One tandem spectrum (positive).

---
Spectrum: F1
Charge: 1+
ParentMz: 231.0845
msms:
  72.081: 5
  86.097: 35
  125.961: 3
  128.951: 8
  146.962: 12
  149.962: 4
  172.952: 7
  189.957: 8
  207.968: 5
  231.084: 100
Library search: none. No confident formula. By mass alone: 72.081 C4H10N+. RT = 4.7 min

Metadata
Organism listed for the study: Solanum lycopersicum
Instrument: Q Exactive
Study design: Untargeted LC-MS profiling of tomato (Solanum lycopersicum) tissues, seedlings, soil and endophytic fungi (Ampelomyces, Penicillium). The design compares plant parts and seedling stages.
Material: soil
Extract: methanol-water (1:1)
Method: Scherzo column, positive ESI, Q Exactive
Title: Tomato Endophyte Positive Mode
